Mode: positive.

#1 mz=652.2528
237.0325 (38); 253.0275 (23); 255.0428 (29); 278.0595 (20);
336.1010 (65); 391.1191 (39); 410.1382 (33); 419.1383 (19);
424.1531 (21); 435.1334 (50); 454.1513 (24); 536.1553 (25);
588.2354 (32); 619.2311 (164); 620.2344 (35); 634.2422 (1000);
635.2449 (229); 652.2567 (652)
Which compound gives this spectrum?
Losses from the precursor: H2O to 634.2422. Retention time: 151 s.

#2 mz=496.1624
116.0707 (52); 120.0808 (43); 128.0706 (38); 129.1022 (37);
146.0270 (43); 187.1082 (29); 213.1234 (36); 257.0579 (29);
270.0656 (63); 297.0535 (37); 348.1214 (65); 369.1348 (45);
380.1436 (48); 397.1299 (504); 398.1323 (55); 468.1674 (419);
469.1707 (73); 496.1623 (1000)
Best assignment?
Losses from the precursor: CO to 468.1674. Small ions: 129.1022 C6H13N2O+, 128.0706 C6H10NO2+, 120.0808 C8H10N+, 116.0707 C5H10NO2+. Retention time: 133 s.

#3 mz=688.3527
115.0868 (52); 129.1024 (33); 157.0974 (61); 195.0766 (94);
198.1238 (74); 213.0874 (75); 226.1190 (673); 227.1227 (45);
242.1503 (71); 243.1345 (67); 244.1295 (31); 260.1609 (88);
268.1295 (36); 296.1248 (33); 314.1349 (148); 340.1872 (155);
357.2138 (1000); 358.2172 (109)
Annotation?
Small ions: 157.0974 C7H13N2O2+, 115.0868 C5H11N2O+. Retention time: 158 s.

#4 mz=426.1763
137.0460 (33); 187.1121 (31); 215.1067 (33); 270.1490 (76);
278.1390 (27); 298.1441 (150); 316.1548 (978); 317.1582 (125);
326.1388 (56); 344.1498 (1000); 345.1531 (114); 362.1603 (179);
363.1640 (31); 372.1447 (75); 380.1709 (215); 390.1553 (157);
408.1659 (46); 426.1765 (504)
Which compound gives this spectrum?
Tentative composition C20H28NO9+. Retention time: 153 s.
Fragment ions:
  270.1490 C17H20NO2+ (loss of C3H8O7)
  298.1441 C18H20NO3+ (loss of C2H8O6)
  316.1548 C18H22NO4+ (loss of C2H6O5)
  326.1388 C19H20NO4+ (loss of CH8O5)
  344.1498 C19H22NO5+ (loss of CH6O4)
  362.1603 C19H24NO6+ (loss of CH2O2 + H2O)
  372.1447 C20H22NO6+ (loss of 3 H2O)
  380.1709 C19H26NO7+ (loss of CH2O2)
  390.1553 C20H24NO7+ (loss of 2 H2O)
  408.1659 C20H26NO8+ (loss of H2O)
  426.1765 precursor

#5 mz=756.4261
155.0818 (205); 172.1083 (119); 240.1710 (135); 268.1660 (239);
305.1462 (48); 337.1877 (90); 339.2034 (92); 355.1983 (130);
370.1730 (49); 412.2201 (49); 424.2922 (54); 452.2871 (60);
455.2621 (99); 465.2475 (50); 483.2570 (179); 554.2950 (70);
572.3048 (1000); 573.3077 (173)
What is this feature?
Small ions: 172.1083 C7H14N3O2+, 155.0818 C7H11N2O2+. Retention time: 138 s.

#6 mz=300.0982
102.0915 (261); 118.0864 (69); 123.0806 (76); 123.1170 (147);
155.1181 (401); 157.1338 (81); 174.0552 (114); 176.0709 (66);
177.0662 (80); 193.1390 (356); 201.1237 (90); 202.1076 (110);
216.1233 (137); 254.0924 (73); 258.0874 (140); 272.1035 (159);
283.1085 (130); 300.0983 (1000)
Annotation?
The ion is C15H14N3O4+. This ion alone may not settle the call. Retention time: 156 s.

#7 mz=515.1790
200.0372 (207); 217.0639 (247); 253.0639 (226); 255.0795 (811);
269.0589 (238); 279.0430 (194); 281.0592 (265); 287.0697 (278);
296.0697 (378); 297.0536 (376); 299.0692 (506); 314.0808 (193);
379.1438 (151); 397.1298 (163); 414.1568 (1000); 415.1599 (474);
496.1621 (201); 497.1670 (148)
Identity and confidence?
Unassigned. Retention time: 149 s.

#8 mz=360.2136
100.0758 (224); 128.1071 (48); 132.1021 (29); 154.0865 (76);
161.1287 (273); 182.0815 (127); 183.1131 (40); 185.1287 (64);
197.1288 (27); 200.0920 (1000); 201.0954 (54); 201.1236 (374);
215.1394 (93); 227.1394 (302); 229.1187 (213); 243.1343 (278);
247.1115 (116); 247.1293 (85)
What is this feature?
Ion C16H30N3O6+, likely [M+H]+ of C16H29N3O6; structure open. Retention time: 130 s.
Candidates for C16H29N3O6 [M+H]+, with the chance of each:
  CC(=O)NCCCCCN(O)C(=O)CCC(=O)NC(C(=O)O)C(C)C (in silico) (0.06)
  CC(=O)NCCCCCN(O)C(=O)CCC(=O)NCCCCC(=O)O (in silico) (0.04)
  not listed (0.90)
Fragment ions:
  100.0758 C5H10NO+
  128.1071 C7H14NO+
  154.0865 C8H12NO2+
  161.1287 C7H17N2O2+ (loss of C9H13NO4)
  182.0815 C9H12NO3+ (loss of C7H18N2O3)
  185.1287 C9H17N2O2+ (loss of C7H13NO4)
  200.0920 C9H14NO4+ (loss of C7H16N2O2)
  201.1236 C9H17N2O3+ (loss of C7H13NO3)
  215.1394 C10H19N2O3+ (loss of C6H11NO3)
  227.1394 C11H19N2O3+ (loss of C5H11NO3)
  229.1187 C10H17N2O4+ (loss of C6H13NO2)
  243.1343 C11H19N2O4+ (loss of C5H11NO2)
  247.1293 C10H19N2O5+ (loss of C6H11NO)

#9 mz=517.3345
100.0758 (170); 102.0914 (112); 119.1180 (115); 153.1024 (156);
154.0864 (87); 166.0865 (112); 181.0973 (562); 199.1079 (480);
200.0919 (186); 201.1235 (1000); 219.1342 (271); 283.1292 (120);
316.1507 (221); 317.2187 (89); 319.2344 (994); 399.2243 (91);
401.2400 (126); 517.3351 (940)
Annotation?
Tentatively abloxime / IC202C, NCCCCCN(O)C(=O)CCC(=O)NCCCCCN(O)C(=O)CCC(=O)NCCCCC=NO or a related isomer (C23H44N6O7, [M+H]+). Retention time: 128 s.
Fragment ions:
  100.0758 C5H10NO+
  102.0914 C5H12NO+
  119.1180 C5H15N2O+
  153.1024 C8H13N2O+
  154.0864 C8H12NO2+
  166.0865 C9H12NO2+
  181.0973 C9H13N2O2+
  199.1079 C9H15N2O3+
  200.0919 C9H14NO4+
  201.1235 C9H17N2O3+
  219.1342 C9H19N2O4+
  283.1292 C13H19N2O5+
  316.1507 C13H22N3O6+
  317.2187 C14H29N4O4+
  319.2344 C14H31N4O4+ (loss of C9H14N2O3)
  399.2243 C18H31N4O6+ (loss of C5H14N2O)
  401.2400 C18H33N4O6+ (loss of C5H12N2O)
  517.3351 precursor

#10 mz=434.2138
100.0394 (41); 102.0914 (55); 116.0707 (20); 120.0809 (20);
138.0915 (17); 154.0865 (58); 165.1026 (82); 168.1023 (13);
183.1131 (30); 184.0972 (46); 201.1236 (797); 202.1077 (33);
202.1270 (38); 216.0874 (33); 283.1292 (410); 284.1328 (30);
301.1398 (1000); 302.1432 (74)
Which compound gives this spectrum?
Ranked ion formulas (unconfirmed): C18H32N3O9+ 0.55. Top candidate: [M+H]+ of C18H31N3O9. Assuming C18H32N3O9+: fragments: 301.1398 C13H21N2O6+, 283.1292 C13H19N2O5+, 201.1236 C9H17N2O3+, 184.0972 C9H14NO3+, 165.1026 C9H13N2O+, 154.0865 C8H12NO2+, 102.0914 C5H12NO+, 100.0394 C4H6NO2+. Retention time: 146 s.

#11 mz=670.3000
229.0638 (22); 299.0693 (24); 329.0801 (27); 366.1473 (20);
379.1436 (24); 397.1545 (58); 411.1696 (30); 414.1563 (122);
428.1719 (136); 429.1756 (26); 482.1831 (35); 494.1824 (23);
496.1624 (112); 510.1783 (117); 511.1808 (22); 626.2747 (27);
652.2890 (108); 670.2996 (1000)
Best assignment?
Losses from the precursor: H2O to 652.2890. Ranked ion formulas (unconfirmed): C31H48N3O11S+ 0.36. Retention time: 149 s.

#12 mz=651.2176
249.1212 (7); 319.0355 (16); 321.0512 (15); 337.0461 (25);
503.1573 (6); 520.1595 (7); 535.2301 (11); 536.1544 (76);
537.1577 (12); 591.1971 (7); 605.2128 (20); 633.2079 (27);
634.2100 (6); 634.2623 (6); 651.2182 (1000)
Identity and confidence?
Losses from the precursor: H2O to 633.2079, CH2O2 to 605.2128. Ranked ion formulas (unconfirmed): C30H36FN2O13+ 0.64. Top candidate: [M+H]+ of C30H35FN2O13. Assuming C30H36FN2O13+: peaks explained: 633.2079 C30H34FN2O12+, 605.2128 C29H34FN2O11+, 591.1971 C28H32FN2O11+, 536.1544 C28H26NO10+, 535.2301 C26H35N2O10+, 520.1595 C28H26NO9+. Retention time: 123 s.

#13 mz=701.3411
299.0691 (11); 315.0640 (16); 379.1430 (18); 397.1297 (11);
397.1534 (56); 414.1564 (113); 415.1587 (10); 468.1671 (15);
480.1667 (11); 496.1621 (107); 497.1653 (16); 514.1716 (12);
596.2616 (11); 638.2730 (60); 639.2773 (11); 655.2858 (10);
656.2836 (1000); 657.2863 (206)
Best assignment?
Losses from the precursor: C2H7N to 656.2836. Ranked ion formulas (unconfirmed): C42H48F3N2O2S+ 0.84. Top candidate: [M+H]+ of C42H47F3N2O2S. Assuming C42H48F3N2O2S+: fragment formulas: 656.2836 C40H41F3NO2S+, 638.2730 C40H39F3NOS+. Retention time: 132 s.

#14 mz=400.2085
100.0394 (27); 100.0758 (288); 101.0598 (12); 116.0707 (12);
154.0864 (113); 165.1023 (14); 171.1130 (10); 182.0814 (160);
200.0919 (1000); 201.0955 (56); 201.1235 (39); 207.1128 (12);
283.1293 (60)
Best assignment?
Tentative composition C18H30N3O7+. Retention time: 157 s.
Fragment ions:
  100.0758 C5H10NO+
  154.0864 C8H12NO2+
  182.0814 C9H12NO3+
  200.0919 C9H14NO4+
  283.1293 C13H19N2O5+ (loss of C5H11NO2)

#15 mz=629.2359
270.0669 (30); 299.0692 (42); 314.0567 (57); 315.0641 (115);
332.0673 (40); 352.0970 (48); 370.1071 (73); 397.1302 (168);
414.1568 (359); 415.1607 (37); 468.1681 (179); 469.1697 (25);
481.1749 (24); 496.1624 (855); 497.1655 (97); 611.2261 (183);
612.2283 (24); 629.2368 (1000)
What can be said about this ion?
Losses from the precursor: H2O to 611.2261. Retention time: 150 s.

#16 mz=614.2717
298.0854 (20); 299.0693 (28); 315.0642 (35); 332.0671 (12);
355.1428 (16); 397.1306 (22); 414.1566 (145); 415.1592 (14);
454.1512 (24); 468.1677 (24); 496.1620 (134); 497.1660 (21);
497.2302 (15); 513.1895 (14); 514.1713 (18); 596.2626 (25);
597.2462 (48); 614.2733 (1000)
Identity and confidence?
Losses from the precursor: NH3 to 597.2462, H2O to 596.2626. Ranked ion formulas (unconfirmed): C31H40N3O10+ 0.70. Assuming C31H40N3O10+: assigned ions: 597.2462 C31H37N2O10+, 596.2626 C31H38N3O9+, 514.1713 C26H28NO10+, 497.2302 C27H33N2O7+, 496.1620 C26H26NO9+, 468.1677 C25H26NO8+, 454.1512 C24H24NO8+, 414.1566 C22H24NO7+, 332.0671 C18H10N3O4+, 298.0854 C20H12NO2+. Retention time: 137 s.

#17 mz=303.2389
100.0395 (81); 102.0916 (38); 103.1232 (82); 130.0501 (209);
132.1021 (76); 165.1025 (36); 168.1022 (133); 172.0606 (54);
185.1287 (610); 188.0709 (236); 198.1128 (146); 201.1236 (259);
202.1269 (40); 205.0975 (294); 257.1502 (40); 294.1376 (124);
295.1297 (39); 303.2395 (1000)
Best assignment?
Small ions: 132.1021 C6H14NO2+, 130.0501 C5H8NO3+, 103.1232 C5H15N2+, 102.0916 C5H12NO+, 100.0395 C4H6NO2+. Retention time: 129 s.

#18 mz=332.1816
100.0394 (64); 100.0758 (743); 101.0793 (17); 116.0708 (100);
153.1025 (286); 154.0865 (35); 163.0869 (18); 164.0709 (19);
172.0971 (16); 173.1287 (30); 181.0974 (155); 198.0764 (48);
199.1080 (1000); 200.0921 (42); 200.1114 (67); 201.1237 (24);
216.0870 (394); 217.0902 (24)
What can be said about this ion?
Tentative composition C14H26N3O6+. Retention time: 130 s.
Fragment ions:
  100.0394 C4H6NO2+
  100.0758 C5H10NO+
  116.0708 C5H10NO2+
  153.1025 C8H13N2O+ (loss of C6H13NO5)
  181.0974 C9H13N2O2+ (loss of C5H13NO4)
  198.0764 C9H12NO4+ (loss of C5H14N2O2)
  199.1080 C9H15N2O3+ (loss of C5H11NO3)
  200.0921 C9H14NO4+ (loss of C5H12N2O2)
  216.0870 C9H14NO5+ (loss of C5H12N2O)

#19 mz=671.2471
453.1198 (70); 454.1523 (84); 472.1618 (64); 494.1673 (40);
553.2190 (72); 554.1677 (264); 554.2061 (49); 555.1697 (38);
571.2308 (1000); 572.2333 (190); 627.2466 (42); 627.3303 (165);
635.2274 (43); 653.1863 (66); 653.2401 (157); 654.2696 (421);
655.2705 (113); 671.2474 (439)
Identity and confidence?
Tentative composition C29H40N6NaO9S+. Retention time: 131 s.
Fragment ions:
  554.1677 C24H29N5NaO7S+ (loss of C5H11NO2)
  571.2308 C25H36N6NaO6S+ (loss of C4H4O3)
  671.2474 precursor

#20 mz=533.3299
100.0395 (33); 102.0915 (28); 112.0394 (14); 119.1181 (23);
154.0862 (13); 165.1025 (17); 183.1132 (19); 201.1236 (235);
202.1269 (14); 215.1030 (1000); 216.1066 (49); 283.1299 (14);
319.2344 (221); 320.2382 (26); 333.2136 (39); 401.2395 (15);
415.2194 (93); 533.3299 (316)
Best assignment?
Ion C23H45N6O8+, likely [M+H]+ of C23H44N6O8; structure open. Likely class: Fatty Acyls. Retention time: 156 s.
Candidates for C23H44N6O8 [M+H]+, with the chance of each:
  NCCCCCN(O)C(=O)CCC(=O)NCCCCCN(O)C(=O)CCC(=O)NCCCCC[N+](=O)[O-] (0.30)
  NCCCCCN(O)C(=O)CCC(O)=NCCCCCN(O)C(=O)CCC(O)=NCCCCN(O)C=O (in silico) (0.04)
  not listed (0.66)
Fragment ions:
  201.1236 C9H17N2O3+
  215.1030 C9H15N2O4+
  319.2344 C14H31N4O4+
  415.2194 C18H31N4O7+ (loss of C5H14N2O)
  533.3299 precursor

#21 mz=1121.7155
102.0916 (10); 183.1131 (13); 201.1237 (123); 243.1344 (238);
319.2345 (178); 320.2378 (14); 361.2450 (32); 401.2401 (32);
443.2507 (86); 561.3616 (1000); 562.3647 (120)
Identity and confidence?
The ion is C50H97N12O16+. Much of the strong signal is not assigned to this ion. Retention time: 137 s.

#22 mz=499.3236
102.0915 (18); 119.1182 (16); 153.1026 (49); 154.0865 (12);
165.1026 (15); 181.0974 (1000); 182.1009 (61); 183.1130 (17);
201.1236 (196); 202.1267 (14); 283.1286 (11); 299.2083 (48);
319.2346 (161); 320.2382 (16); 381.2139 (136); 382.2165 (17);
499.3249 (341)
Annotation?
Ion C23H43N6O6+, likely [M+H]+ of C23H42N6O6; structure open. Likely class: Fatty Acyls. Retention time: 129 s.
Fragment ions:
  153.1026 C8H13N2O+
  181.0974 C9H13N2O2+
  201.1236 C9H17N2O3+
  299.2083 C14H27N4O3+
  319.2346 C14H31N4O4+ (loss of C9H12N2O2)
  381.2139 C18H29N4O5+ (loss of C5H14N2O)
  499.3249 precursor

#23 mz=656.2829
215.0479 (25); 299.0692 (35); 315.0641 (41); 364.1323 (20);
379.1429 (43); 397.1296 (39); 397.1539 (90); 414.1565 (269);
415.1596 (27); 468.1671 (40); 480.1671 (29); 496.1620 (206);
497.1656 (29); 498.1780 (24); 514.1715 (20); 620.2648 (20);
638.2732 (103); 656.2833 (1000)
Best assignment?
Losses from the precursor: H2O to 638.2732. Ranked ion formulas (unconfirmed): C36H43NNaO9+ 0.26. Retention time: 131 s.

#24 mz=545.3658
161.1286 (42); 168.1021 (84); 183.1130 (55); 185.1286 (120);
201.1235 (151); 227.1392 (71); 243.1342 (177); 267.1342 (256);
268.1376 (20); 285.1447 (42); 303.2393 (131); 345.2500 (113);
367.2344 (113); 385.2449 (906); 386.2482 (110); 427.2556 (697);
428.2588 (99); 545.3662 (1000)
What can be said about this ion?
Tentatively CC(=O)N(O)CCCCCNC(=O)CCC(=O)NCCCCCNC(=O)CCC(=O)N(O)CCCCCN or a related isomer (C25H48N6O7, [M+H]+). Likely class: Fatty Acyls. Retention time: 126 s.
Candidates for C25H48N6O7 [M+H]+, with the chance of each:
  CC(=O)N(O)CCCCCNC(=O)CCC(=O)NCCCCCNC(=O)CCC(=O)N(O)CCCCCN (0.28)
  CC(=O)N(O)CCCCCNC(=O)CCC(=O)N(O)CCCCCNC(=O)CCC(=O)NCCCCCN (0.12)
  not listed (0.60)
Fragment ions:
  161.1286 C7H17N2O2+
  168.1021 C9H14NO2+
  183.1130 C9H15N2O2+
  185.1286 C9H17N2O2+
  201.1235 C9H17N2O3+
  227.1392 C11H19N2O3+
  243.1342 C11H19N2O4+
  267.1342 C13H19N2O4+
  285.1447 C13H21N2O5+
  303.2393 C14H31N4O3+
  345.2500 C16H33N4O4+
  367.2344 C18H31N4O4+ (loss of C7H18N2O3)
  385.2449 C18H33N4O5+ (loss of C7H16N2O2)
  427.2556 C20H35N4O6+ (loss of C5H14N2O)
  545.3662 precursor

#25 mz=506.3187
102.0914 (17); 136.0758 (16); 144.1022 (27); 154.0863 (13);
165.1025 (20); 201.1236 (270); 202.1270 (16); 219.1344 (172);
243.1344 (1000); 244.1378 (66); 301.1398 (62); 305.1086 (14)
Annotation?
No annotation. Retention time: 149 s.

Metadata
Organism: Streptomyces sp.
Acquired on: Q Exactive
Run details: time: 14 days; medium: ISP-2 agar; material: culture extract; extract: methanol; method: C18 reversed phase, positive mode DDA, Q Exactive
Title: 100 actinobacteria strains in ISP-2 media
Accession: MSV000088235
